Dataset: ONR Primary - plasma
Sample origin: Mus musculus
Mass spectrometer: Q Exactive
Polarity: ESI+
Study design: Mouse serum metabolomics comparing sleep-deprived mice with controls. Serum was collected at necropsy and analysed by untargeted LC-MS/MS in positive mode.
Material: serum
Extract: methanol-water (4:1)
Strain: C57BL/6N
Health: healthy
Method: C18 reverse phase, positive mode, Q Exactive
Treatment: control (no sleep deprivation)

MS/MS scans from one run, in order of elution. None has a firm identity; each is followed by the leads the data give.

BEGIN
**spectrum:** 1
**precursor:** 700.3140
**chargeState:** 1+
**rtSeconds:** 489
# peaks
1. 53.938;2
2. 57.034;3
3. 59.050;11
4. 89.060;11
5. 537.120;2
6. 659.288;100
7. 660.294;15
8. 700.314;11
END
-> Small ions: 89.060 C4H9O2+, 59.050 C3H7O+. Candidate ion formulas, none certain: C31H51NNaO15+ 0.16.

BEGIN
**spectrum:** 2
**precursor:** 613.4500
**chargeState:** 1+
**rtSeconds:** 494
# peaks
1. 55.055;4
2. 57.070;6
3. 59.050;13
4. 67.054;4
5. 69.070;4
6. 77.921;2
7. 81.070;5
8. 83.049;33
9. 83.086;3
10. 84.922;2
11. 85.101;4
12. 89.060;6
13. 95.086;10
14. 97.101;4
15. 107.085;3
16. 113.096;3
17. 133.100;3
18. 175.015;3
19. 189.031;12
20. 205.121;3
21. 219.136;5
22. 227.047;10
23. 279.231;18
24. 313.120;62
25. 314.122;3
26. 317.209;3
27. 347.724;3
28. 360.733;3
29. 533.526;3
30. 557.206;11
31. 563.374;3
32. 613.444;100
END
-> Small ions: 113.096 C7H13O+, 97.101 C7H13+, 95.086 C7H11+, 89.060 C4H9O2+, 85.101 C6H13+, 83.086 C6H11+, 83.049 C5H7O+, 81.070 C6H9+, 69.070 C5H9+, 67.054 C5H7+, 59.050 C3H7O+, 57.070 C4H9+, 55.055 C4H7+.

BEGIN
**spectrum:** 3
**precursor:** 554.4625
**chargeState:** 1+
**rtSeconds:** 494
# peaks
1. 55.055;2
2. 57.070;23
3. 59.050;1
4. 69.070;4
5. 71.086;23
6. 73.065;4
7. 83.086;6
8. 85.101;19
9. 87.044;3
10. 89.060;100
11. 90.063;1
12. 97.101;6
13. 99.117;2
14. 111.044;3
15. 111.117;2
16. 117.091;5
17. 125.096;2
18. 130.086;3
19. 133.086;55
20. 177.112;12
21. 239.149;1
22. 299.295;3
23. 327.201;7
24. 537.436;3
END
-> Tentatively CCCCCCCCCCCCCCCOCCOCCOCCOCCOCCOCCOCCO or a related isomer (C29H60O8, [M+NH4]+). Likely class: Organooxygen compounds. Confidence 0.65.
Chance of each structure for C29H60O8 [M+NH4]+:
CCCCCCCCCCCCCCCOCCOCCOCCOCCOCCOCCOCCO: 65%
none of these: 35%
Peaks:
327.201 = C14H31O8+
117.091 = C6H13O2+
97.101 = C7H13+
85.101 = C6H13+
83.086 = C6H11+
71.086 = C5H11+
69.070 = C5H9+
57.070 = C4H9+

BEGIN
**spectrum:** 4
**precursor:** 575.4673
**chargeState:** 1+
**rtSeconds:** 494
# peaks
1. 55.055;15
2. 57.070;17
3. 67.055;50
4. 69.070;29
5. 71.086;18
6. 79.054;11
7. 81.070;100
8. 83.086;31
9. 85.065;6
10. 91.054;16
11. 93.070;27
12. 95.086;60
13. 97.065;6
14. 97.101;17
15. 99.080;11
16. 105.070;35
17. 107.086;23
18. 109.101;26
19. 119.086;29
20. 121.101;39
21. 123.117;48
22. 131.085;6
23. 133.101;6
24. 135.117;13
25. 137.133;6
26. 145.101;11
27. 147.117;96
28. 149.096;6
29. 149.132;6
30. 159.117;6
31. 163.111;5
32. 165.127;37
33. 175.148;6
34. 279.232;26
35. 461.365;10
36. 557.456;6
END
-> Best ion formula, uncertain: C36H63O5+.
Peaks:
557.456 = C36H61O4+
279.232 = C18H31O2+
175.148 = C13H19+
165.127 = C11H17O+
163.111 = C11H15O+
159.117 = C12H15+
149.132 = C11H17+
149.096 = C10H13O+
147.117 = C11H15+
145.101 = C11H13+
137.133 = C10H17+
135.117 = C10H15+
133.101 = C10H13+
131.085 = C10H11+
123.117 = C9H15+
121.101 = C9H13+
119.086 = C9H11+
109.101 = C8H13+
107.086 = C8H11+
105.070 = C8H9+
99.080 = C6H11O+
97.101 = C7H13+
97.065 = C6H9O+
95.086 = C7H11+
93.070 = C7H9+
91.054 = C7H7+
85.065 = C5H9O+
83.086 = C6H11+
81.070 = C6H9+
79.054 = C6H7+
71.086 = C5H11+
69.070 = C5H9+
67.055 = C5H7+
57.070 = C4H9+
55.055 = C4H7+

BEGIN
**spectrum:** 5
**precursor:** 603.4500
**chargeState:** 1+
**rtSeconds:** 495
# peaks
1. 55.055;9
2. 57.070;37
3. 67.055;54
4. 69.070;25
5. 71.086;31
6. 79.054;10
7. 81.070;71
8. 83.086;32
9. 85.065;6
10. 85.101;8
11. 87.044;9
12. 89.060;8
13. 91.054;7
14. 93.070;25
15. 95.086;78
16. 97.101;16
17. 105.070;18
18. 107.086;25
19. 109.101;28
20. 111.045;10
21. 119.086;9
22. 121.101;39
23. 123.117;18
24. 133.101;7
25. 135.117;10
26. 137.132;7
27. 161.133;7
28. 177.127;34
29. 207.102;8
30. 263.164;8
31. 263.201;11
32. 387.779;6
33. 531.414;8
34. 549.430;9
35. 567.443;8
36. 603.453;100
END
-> Small ions: 161.133 C12H17+, 137.132 C10H17+, 135.117 C10H15+, 133.101 C10H13+, 123.117 C9H15+, 121.101 C9H13+, 119.086 C9H11+, 111.045 C6H7O2+, 109.101 C8H13+, 107.086 C8H11+, 105.070 C8H9+, 97.101 C7H13+, 95.086 C7H11+, 93.070 C7H9+, 91.054 C7H7+, 89.060 C4H9O2+, 87.044 C4H7O2+, 85.101 C6H13+, 85.065 C5H9O+, 83.086 C6H11+, 81.070 C6H9+, 79.054 C6H7+, 71.086 C5H11+, 69.070 C5H9+, 67.055 C5H7+, 57.070 C4H9+, 55.055 C4H7+.

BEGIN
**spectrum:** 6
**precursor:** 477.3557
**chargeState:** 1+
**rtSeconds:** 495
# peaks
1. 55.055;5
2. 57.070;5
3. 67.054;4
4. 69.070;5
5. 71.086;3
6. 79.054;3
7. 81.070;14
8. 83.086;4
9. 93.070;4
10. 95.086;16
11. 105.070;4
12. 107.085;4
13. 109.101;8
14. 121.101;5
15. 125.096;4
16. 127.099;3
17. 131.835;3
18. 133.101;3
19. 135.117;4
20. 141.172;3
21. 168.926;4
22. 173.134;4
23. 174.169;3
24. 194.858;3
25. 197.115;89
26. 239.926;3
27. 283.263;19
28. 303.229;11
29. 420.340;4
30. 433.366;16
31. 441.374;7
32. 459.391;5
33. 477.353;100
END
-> Best ion formula, uncertain: C27H50NaO5+. Confidence 0.59.
Peaks:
477.353 = C27H50NaO5+ (precursor)
433.366 = C26H50NaO3+
303.229 = C18H32NaO2+
283.263 = C18H35O2+
197.115 = C9H18NaO3+
135.117 = C10H15+
125.096 = C8H13O+
121.101 = C9H13+
109.101 = C8H13+
107.085 = C8H11+
105.070 = C8H9+
95.086 = C7H11+
93.070 = C7H9+
83.086 = C6H11+
81.070 = C6H9+
69.070 = C5H9+
67.054 = C5H7+
57.070 = C4H9+
55.055 = C4H7+

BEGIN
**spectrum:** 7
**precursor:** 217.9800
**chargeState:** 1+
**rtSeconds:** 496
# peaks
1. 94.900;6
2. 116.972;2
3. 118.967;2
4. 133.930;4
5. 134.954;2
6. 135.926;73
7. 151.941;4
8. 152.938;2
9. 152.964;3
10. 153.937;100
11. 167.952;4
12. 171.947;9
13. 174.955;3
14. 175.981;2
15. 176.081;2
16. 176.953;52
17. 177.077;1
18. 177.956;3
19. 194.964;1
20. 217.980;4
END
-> Reads as inorganic or metal-containing ion. Confidence 0.80.

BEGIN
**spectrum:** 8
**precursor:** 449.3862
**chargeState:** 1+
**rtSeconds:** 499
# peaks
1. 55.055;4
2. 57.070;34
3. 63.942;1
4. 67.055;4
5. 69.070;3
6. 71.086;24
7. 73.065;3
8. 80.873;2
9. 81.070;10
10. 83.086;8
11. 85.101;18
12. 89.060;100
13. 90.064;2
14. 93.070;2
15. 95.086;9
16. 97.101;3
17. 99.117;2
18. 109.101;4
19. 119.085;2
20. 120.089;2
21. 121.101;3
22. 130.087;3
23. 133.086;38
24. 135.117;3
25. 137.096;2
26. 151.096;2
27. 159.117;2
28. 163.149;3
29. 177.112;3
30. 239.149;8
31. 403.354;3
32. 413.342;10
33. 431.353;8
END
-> Tentatively CCCCCCCCCCCCCCCOCCOCCOCCOCCOCCO or a related isomer (C25H52O6, [M+H]+). Likely class: Organooxygen compounds. Confidence 0.60.
Chance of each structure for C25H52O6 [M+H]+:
CCCCCCCCCCCCCCCOCCOCCOCCOCCOCCO: 60%
none of these: 40%
Peaks:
239.149 = C10H23O6+
95.086 = C7H11+
85.101 = C6H13+
83.086 = C6H11+
81.070 = C6H9+
71.086 = C5H11+
67.055 = C5H7+
57.070 = C4H9+
55.055 = C4H7+

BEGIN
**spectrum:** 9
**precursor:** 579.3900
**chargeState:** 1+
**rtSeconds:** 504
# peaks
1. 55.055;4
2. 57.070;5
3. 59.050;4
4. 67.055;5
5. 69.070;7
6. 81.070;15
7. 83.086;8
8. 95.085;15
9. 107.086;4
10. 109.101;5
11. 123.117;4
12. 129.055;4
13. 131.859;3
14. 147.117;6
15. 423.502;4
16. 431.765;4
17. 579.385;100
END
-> Small ions: 147.117 C11H15+, 129.055 C6H9O3+, 123.117 C9H15+, 109.101 C8H13+, 107.086 C8H11+, 95.085 C7H11+, 83.086 C6H11+, 81.070 C6H9+, 69.070 C5H9+, 67.055 C5H7+, 59.050 C3H7O+, 57.070 C4H9+, 55.055 C4H7+. Candidate ion formulas, none certain: C33H55O8+ 0.47.

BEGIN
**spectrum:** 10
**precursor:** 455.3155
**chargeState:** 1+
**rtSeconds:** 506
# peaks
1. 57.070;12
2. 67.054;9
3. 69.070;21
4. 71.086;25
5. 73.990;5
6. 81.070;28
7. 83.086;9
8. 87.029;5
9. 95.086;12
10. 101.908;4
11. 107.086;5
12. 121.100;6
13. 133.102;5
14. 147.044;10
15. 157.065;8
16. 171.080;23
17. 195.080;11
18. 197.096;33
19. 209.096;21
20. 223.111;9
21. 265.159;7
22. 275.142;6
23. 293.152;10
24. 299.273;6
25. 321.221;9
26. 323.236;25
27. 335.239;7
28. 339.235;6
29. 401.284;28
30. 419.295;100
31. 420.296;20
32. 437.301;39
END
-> Precursor loses 2 H2O to 419.295, 3 H2O to 401.284. Small ions: 133.102 C10H13+, 95.086 C7H11+, 83.086 C6H11+, 81.070 C6H9+, 71.086 C5H11+, 69.070 C5H9+, 67.054 C5H7+, 57.070 C4H9+.

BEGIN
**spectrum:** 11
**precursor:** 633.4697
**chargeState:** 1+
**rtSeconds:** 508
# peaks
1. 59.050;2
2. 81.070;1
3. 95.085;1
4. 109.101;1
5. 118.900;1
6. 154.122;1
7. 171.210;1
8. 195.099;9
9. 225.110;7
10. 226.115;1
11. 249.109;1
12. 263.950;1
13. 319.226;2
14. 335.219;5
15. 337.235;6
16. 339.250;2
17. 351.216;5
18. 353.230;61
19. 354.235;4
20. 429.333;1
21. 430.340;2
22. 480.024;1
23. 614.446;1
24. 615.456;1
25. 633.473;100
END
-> Unknown.

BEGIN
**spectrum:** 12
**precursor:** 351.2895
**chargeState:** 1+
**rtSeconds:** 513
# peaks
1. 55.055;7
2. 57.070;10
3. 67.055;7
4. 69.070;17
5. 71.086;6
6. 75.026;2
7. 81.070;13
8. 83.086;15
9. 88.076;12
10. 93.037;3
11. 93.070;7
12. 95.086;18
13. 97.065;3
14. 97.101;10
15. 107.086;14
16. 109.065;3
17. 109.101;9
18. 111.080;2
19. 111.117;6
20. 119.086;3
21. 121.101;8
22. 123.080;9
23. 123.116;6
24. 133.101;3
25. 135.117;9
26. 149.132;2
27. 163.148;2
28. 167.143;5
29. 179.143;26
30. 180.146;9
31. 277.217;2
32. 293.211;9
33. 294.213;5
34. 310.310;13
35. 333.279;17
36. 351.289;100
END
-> Tentatively 3,4-Dimethyl-5-pentyl-2-furanundecanoic acid, CCCCCc1oc(CCCCCCCCCCC(=O)O)c(C)c1C or a related isomer (C22H38O3, [M+H]+). Confidence 0.61.
Chance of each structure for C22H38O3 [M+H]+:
3,4-Dimethyl-5-pentyl-2-furanundecanoic acid, CCCCCc1oc(CCCCCCCCCCC(=O)O)c(C)c1C: 61%
none of these: 39%
Peaks:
351.289 = C22H39O3+ (precursor)
333.279 = C22H37O2+
293.211 = C18H29O3+
277.217 = C18H29O2+
179.143 = C12H19O+
167.143 = C11H19O+
163.148 = C12H19+
149.132 = C11H17+
135.117 = C10H15+
133.101 = C10H13+
123.116 = C9H15+
123.080 = C8H11O+
121.101 = C9H13+
119.086 = C9H11+
111.117 = C8H15+
111.080 = C7H11O+
109.101 = C8H13+
109.065 = C7H9O+
107.086 = C8H11+
97.101 = C7H13+
97.065 = C6H9O+
95.086 = C7H11+
93.070 = C7H9+
83.086 = C6H11+
81.070 = C6H9+
71.086 = C5H11+
69.070 = C5H9+
67.055 = C5H7+
57.070 = C4H9+
55.055 = C4H7+

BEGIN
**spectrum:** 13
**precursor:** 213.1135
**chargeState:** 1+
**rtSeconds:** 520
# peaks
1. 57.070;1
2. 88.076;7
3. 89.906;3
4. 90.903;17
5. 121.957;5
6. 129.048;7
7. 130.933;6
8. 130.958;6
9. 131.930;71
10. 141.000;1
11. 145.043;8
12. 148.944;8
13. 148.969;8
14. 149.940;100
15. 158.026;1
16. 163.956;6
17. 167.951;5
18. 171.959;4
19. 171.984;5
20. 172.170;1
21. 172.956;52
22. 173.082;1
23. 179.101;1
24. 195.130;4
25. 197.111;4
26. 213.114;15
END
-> Reads as inorganic or metal-containing ion. Confidence 0.80.

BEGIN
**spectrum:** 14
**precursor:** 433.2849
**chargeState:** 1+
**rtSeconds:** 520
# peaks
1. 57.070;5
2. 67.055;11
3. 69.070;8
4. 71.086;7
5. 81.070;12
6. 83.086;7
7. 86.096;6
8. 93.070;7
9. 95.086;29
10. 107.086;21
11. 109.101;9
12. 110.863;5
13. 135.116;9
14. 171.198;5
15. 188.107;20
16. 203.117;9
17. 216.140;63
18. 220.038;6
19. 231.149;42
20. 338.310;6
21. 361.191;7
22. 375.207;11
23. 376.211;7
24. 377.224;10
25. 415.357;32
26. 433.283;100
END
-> Best ion formula, uncertain: C28H37N2O2+. Confidence 0.63.
Peaks:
433.283 = C28H37N2O2+ (precursor)
377.224 = C24H29N2O2+
375.207 = C24H27N2O2+
361.191 = C23H25N2O2+
231.149 = C14H19N2O+
203.117 = C12H15N2O+
188.107 = C12H14NO+
135.116 = C10H15+
109.101 = C8H13+
107.086 = C8H11+
95.086 = C7H11+
93.070 = C7H9+
86.096 = C5H12N+
83.086 = C6H11+
81.070 = C6H9+
71.086 = C5H11+
69.070 = C5H9+
67.055 = C5H7+
57.070 = C4H9+

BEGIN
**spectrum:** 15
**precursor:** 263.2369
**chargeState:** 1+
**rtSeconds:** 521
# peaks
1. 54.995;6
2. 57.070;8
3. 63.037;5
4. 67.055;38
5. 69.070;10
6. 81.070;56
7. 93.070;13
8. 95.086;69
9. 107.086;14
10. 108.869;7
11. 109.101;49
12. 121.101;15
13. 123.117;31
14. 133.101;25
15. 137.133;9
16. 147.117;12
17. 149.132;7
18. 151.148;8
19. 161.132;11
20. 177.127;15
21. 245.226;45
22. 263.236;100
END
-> Ion formula C18H31O+; adduct and structure open. Likely class: Fatty Acyls. Confidence 1.00.
Peaks:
263.236 = C18H31O+ (precursor)
245.226 = C18H29+
177.127 = C12H17O+
161.132 = C12H17+
151.148 = C11H19+
149.132 = C11H17+
147.117 = C11H15+
137.133 = C10H17+
133.101 = C10H13+
123.117 = C9H15+
121.101 = C9H13+
109.101 = C8H13+
107.086 = C8H11+
95.086 = C7H11+
93.070 = C7H9+
81.070 = C6H9+
69.070 = C5H9+
67.055 = C5H7+
57.070 = C4H9+

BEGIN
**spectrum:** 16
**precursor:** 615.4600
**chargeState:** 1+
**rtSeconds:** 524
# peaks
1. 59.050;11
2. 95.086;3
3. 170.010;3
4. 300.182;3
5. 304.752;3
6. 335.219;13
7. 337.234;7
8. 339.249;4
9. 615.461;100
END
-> Best ion formula, uncertain: C36H64NaO6+. A better scan would help confirm this. Confidence 0.73.
Peaks:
615.461 = C36H64NaO6+ (precursor)
339.249 = C18H36NaO4+
337.234 = C18H34NaO4+
335.219 = C18H32NaO4+
95.086 = C7H11+
59.050 = C3H7O+
